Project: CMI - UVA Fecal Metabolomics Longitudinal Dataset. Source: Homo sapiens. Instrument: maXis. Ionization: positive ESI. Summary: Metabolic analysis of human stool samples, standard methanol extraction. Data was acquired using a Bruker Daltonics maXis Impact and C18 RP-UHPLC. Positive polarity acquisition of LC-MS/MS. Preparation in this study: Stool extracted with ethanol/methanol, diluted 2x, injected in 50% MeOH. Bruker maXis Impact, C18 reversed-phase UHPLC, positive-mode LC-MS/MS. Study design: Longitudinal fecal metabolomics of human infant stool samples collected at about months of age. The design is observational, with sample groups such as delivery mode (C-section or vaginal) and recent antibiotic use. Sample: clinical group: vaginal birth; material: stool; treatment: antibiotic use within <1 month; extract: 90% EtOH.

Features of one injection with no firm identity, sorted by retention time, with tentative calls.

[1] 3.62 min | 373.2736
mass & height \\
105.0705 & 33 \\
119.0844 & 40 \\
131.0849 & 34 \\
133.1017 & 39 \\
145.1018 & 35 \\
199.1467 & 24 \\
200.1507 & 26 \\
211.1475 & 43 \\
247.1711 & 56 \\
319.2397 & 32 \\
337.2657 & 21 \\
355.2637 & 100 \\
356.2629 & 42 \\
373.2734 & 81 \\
Likely cholic acid, CC(CCC(=O)O)C1CCC2C3C(O)CC4CC(O)CCC4(C)C3CC(O)C12C or a close isomer (C24H40O5, [M+H-2H2O]+). Likely class: Steroids and steroid derivatives. Estimated probability 0.80.
Chance of each structure: cholic acid, CC(CCC(=O)O)C1CCC2C3C(O)CC4CC(O)CCC4(C)C3CC(O)C12C as [M+H-2H2O]+ (0.16); CC(CCC(=O)O)C1CCC2C3C(O)CC4CCC=CC4(C)C3CC(O)C12C as [M+H-H2O]+ (0.08); Apocholic acid, CC(CCC(=O)O)C1CCC2=C3CCC4CC(O)CCC4(C)C3CC(O)C21C as [M+H-H2O]+ (0.05); CC(CCC(=O)O)C1CCC2C3CCC4(O)CC(O)CCC4(C)C3CC(O)C12C as [M+H-2H2O]+ (0.05); other (0.66)
Peak assignments: 105.0705: C8H9+; 119.0844: C9H11+; 131.0849: C10H11+; 133.1017: C10H13+; 145.1018: C11H13+; 199.1467: C15H19+; 211.1475: C16H19+; 319.2397: C24H31+ (3 H2O lost); 355.2637: C24H35O2+ (H2O lost); 373.2734: C24H37O3+ precursor

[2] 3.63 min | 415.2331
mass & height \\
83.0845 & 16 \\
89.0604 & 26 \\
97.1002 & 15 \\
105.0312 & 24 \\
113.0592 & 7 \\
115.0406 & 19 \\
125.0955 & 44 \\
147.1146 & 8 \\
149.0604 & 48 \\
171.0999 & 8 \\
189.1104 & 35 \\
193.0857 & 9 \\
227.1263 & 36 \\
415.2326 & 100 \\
Composition C21H35O8+; not identified further. This scan alone may not settle the call.

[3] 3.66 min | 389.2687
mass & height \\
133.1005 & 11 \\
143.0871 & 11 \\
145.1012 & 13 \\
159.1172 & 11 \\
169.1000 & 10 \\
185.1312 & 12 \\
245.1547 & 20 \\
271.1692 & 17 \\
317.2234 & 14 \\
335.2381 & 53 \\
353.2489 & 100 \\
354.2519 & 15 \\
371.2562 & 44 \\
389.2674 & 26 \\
Composition C24H37O4+; not identified further. Likely class: Steroids and steroid derivatives. Estimated probability 1.00.
Peak assignments: 133.1005: C10H13+; 145.1012: C11H13+; 159.1172: C12H15+; 169.1000: C13H13+; 185.1312: C14H17+; 271.1692: C18H23O2+; 335.2381: C24H31O+ (3 H2O lost); 371.2562: C24H35O3+ (H2O lost); 389.2674: C24H37O4+ precursor

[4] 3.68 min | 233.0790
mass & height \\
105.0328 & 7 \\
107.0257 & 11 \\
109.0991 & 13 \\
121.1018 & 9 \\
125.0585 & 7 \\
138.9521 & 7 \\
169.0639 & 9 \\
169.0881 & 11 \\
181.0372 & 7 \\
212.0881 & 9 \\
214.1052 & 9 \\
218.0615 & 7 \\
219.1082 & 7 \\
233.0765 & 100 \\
Best ion formula, uncertain: C11H14NaO4+.

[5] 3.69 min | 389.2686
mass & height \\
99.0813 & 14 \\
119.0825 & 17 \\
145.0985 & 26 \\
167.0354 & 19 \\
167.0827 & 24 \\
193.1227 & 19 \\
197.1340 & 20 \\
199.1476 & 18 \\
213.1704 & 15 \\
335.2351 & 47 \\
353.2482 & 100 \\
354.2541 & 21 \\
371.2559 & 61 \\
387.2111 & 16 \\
Ion C24H37O4+, likely [M+H]+ of C24H36O4; structure open.

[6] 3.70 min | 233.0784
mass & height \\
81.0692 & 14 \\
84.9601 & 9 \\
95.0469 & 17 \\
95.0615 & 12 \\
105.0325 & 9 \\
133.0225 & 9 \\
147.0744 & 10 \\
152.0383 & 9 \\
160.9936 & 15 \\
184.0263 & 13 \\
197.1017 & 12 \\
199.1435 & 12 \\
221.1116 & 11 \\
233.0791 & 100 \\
Best ion formula, uncertain: C11H14NaO4+.

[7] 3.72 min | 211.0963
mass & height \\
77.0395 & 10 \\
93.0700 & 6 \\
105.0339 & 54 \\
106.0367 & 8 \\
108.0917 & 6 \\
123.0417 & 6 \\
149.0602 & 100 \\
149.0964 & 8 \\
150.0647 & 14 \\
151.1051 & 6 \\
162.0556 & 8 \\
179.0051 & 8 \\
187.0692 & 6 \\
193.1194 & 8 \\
Ion C11H15O4+, likely [M+H]+ of C11H14O4; structure open. Estimated probability 0.84.
Chance of each structure for C11H14O4 [M+H]+: 2-(2-Hydroxyethoxy)ethyl benzoate, O=C(OCCOCCO)c1ccccc1 (0.20); other (0.80)
Peak assignments: 93.0700: C7H9+; 105.0339: C7H5O+; 149.0602: C9H9O2+ (C2H6O2 lost); 149.0964: C10H13O+ (CH2O3 lost)

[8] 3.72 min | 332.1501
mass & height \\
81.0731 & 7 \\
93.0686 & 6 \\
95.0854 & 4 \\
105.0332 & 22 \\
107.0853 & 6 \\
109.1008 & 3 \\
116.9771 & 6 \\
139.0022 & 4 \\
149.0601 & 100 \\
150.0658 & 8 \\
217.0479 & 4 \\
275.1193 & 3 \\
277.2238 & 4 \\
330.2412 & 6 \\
Likely Diethylene glycol dibenzoate, O=C(OCCOCCOC(=O)c1ccccc1)c1ccccc1 (C18H18O5, [M+NH4]+). Estimated probability 0.83.
Chance of each structure for C18H18O5 [M+NH4]+: Diethylene glycol dibenzoate, O=C(OCCOCCOC(=O)c1ccccc1)c1ccccc1 (0.83); other (0.17)
Peak assignments: 93.0686: C7H9+; 105.0332: C7H5O+ benzoyl; 107.0853: C8H11+; 149.0601: C9H9O2+ (piece *CCOC(=O)c1ccccc1)

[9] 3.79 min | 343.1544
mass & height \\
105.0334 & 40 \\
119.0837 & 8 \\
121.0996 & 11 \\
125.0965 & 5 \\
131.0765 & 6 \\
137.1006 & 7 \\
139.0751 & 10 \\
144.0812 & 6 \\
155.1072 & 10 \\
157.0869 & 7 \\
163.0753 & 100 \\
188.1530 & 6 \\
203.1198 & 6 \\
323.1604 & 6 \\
[M+H]+ of C20H22O5; best candidate, uncertain: Di(propylene glycol) dibenzoate, CC(COCC(C)OC(=O)c1ccccc1)OC(=O)c1ccccc1. Likely class: Benzene and substituted derivatives. Estimated probability 0.52.
Chance of each structure for C20H22O5 [M+H]+: Di(propylene glycol) dibenzoate, CC(COCC(C)OC(=O)c1ccccc1)OC(=O)c1ccccc1 (0.52); 3-(3-benzoyloxypropoxy)propyl benzoate, O=C(OCCCOCCCOC(=O)c1ccccc1)c1ccccc1 (0.09); 2-(2-benzoyloxypropoxy)propyl benzoate, CC(COC(=O)c1ccccc1)OCC(C)OC(=O)c1ccccc1 (0.07); other (0.32)
Peak assignments: 105.0334: C7H5O+; 125.0965: C8H13O+; 139.0751: C8H11O2+; 155.1072: C9H15O2+; 163.0753: C10H11O2+

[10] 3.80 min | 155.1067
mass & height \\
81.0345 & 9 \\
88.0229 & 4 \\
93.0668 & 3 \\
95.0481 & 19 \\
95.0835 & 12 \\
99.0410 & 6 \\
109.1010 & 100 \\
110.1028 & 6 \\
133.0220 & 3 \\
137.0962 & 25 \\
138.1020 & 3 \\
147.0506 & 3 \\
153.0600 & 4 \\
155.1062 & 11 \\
Ion C9H15O2+, likely [M+H]+ of C9H14O2; structure open. This scan alone may not settle the call. Estimated probability 0.91.
Chance of each structure for C9H14O2 [M+H]+: 4-methyl-2-propan-2-yl-2,3-dihydropyran-6-one, CC1=CC(=O)OC(C(C)C)C1 (0.34); 2-nonen-4-olide, CCCCCC1C=CC(=O)O1 (0.14); 2-butan-2-yl-2,3-dihydropyran-6-one, CCC(C)C1CC=CC(=O)O1 (0.03); 2-butyl-3-methyl-2H-furan-5-one, CCCCC1OC(=O)C=C1C (0.03); 2-(3-methylcyclohexen-1-yl)acetic acid, CC1C=C(CC(=O)O)CCC1 (0.03); other (0.43)
Peak assignments: 95.0481: C6H7O+ (C3H8O lost); 109.1010: C8H13+ (CH2O2 lost); 137.0962: C9H13O+ (H2O lost); 155.1062: C9H15O2+ precursor

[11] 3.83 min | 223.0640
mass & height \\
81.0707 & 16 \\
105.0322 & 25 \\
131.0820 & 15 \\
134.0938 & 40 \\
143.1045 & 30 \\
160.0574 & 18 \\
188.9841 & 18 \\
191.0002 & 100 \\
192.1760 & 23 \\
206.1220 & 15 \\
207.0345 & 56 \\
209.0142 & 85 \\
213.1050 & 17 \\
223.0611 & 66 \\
By mass alone: 81.0707 C6H9+.

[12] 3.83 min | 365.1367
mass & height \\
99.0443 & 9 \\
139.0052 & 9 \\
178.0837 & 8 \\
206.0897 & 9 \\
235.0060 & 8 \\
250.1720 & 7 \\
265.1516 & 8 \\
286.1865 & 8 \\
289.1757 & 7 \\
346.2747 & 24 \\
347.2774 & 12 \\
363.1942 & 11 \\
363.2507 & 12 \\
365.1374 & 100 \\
Best ion formula, uncertain: C20H22NaO5+. This scan alone may not settle the call.

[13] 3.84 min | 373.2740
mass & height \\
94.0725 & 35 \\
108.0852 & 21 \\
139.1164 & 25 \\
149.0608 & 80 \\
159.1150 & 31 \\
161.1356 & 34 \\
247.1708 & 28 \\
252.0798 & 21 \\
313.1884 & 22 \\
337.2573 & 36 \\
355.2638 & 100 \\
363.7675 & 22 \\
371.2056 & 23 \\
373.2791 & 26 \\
Composition C24H37O3+; not identified further. Some main peaks are unassigned, so the spectrum may be mixed.

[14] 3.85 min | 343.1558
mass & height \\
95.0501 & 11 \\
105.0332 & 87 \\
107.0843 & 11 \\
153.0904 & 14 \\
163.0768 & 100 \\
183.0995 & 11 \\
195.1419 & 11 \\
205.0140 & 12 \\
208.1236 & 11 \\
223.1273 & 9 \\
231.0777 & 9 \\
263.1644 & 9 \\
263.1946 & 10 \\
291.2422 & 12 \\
Best ion formula, uncertain: C20H23O5+.

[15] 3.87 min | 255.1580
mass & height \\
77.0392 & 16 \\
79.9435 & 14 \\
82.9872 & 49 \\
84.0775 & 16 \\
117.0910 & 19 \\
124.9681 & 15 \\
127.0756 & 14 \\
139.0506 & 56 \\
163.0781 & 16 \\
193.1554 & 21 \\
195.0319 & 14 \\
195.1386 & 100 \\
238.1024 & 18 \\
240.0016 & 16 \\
Best ion formula, uncertain: C14H23O4+. This scan alone may not settle the call. Some main peaks are unassigned, so the spectrum may be mixed.

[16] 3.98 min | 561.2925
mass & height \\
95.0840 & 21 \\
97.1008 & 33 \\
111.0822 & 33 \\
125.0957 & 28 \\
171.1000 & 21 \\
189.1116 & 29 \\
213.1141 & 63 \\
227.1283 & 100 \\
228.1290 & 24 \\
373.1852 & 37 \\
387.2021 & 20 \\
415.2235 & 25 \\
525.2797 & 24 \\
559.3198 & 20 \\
By mass alone: 97.1008 C7H13+.

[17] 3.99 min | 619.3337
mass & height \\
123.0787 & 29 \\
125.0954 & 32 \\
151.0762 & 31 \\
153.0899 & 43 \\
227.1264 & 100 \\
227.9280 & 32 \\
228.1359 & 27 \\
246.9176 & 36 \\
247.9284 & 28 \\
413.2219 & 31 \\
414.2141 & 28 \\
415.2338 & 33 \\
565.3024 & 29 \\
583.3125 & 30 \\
Losses from the precursor: 2 H2O to 583.3125, 3 H2O to 565.3024.

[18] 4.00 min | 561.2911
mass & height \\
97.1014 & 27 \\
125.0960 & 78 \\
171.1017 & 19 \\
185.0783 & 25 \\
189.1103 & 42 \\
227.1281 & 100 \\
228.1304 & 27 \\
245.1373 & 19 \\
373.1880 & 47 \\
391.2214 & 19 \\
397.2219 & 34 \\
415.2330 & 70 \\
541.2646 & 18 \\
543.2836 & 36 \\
Losses from the precursor: C6H10O4 to 415.2330. By mass alone: 171.1017 C9H15O3+, 97.1014 C7H13+.

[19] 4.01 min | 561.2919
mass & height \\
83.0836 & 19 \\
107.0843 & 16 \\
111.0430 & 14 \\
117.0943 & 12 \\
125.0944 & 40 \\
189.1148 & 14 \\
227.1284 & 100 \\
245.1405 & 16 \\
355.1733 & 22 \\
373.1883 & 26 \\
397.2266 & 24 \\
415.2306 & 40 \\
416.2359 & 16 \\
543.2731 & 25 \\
Losses from the precursor: C6H10O4 to 415.2306.

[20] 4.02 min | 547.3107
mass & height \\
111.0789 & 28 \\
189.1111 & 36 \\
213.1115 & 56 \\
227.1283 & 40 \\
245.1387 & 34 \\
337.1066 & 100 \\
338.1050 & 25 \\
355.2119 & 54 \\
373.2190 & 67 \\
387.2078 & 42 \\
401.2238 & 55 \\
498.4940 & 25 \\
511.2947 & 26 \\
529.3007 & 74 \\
Losses from the precursor: H2O to 529.3007.

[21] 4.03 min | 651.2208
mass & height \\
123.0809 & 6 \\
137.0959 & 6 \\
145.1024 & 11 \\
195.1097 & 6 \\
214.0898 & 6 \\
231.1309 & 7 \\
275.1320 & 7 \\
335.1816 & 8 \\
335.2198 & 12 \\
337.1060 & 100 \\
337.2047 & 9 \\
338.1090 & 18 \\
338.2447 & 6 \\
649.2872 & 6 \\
Best ion formula, uncertain: C36H36NaO10+. Estimated probability 0.60.
Peak assignments: 123.0809: C8H11O+; 137.0959: C9H13O+

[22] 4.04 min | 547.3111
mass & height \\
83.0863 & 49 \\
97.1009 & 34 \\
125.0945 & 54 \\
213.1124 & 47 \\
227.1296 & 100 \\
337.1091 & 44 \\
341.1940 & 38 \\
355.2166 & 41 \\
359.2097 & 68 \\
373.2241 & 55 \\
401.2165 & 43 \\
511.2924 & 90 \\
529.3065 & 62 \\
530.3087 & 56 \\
By mass alone: 97.1009 C7H13+, 83.0863 C6H11+.

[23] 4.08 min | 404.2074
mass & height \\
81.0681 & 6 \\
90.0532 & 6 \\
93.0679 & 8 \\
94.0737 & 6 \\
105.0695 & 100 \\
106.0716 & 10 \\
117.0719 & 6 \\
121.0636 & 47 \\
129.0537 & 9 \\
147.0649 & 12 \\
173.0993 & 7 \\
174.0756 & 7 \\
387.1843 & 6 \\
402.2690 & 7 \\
Ion C23H26N5O2+, likely [M+H]+ of C23H25N5O2; structure open. This scan alone may not settle the call. Estimated probability 0.74.
Peak assignments: 105.0695: C8H9+; 121.0636: C8H9O+

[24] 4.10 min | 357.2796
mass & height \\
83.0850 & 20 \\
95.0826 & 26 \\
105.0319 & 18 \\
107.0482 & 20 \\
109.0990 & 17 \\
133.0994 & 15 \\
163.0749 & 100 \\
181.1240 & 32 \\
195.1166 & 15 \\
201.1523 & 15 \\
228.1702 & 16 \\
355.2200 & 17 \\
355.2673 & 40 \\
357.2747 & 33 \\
Best ion formula, uncertain: C24H37O2+. Some main peaks are unassigned, so the spectrum may be mixed.

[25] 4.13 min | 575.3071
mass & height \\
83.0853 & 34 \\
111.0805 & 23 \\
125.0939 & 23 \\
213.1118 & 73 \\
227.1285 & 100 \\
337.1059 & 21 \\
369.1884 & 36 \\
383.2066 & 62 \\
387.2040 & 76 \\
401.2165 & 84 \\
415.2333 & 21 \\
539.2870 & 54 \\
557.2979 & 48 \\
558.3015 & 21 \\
Best ion formula, uncertain: C28H47O12+.
Peak assignments: 83.0853: C6H11+; 111.0805: C7H11O+; 213.1118: C11H17O4+; 227.1285: C12H19O4+; 369.1884: C19H29O7+; 383.2066: C20H31O7+; 401.2165: C20H33O8+; 415.2333: C21H35O8+; 539.2870: C28H43O10+ (2 H2O lost); 557.2979: C28H45O11+ (H2O lost)

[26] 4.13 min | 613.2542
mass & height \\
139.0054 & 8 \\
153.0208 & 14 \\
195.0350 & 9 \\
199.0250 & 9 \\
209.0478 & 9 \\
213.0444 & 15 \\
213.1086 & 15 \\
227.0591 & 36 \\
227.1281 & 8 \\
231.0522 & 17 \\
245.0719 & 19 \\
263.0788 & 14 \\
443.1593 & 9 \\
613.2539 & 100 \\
Unassigned.

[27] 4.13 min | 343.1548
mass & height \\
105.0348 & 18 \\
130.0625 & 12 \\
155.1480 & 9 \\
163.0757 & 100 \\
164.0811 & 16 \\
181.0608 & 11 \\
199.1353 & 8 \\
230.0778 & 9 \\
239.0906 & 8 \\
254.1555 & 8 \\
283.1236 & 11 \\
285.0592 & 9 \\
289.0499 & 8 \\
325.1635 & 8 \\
Likely Di(propylene glycol) dibenzoate, CC(COCC(C)OC(=O)c1ccccc1)OC(=O)c1ccccc1 or a close isomer (C20H22O5, [M+H]+). Estimated probability 0.75.
Chance of each structure for C20H22O5 [M+H]+: Di(propylene glycol) dibenzoate, CC(COCC(C)OC(=O)c1ccccc1)OC(=O)c1ccccc1 (0.43); 3-(3-benzoyloxypropoxy)propyl benzoate, O=C(OCCCOCCCOC(=O)c1ccccc1)c1ccccc1 (0.09); 2-(2-benzoyloxypropoxy)propyl benzoate, CC(COC(=O)c1ccccc1)OCC(C)OC(=O)c1ccccc1 (0.05); other (0.43)
Peak assignments: 163.0757: C10H11O2+; 239.0906: C12H15O5+

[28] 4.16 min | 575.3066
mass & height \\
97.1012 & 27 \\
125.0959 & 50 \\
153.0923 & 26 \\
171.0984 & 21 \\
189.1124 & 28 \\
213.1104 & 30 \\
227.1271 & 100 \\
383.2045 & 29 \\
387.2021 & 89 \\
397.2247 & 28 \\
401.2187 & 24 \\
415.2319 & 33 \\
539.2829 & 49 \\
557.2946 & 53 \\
Best ion formula, uncertain: C28H47O12+.
Peak assignments: 97.1012: C7H13+; 125.0959: C8H13O+; 189.1124: C9H17O4+; 213.1104: C11H17O4+; 227.1271: C12H19O4+; 383.2045: C20H31O7+; 387.2021: C19H31O8+; 415.2319: C21H35O8+; 539.2829: C28H43O10+ (2 H2O lost); 557.2946: C28H45O11+ (H2O lost)

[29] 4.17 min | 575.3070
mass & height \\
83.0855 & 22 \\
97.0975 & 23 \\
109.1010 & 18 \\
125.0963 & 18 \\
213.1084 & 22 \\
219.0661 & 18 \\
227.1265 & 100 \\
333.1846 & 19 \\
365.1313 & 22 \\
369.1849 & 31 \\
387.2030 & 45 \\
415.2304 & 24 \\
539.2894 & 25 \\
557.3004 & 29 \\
Best ion formula, uncertain: C28H47O12+. This scan alone may not settle the call.
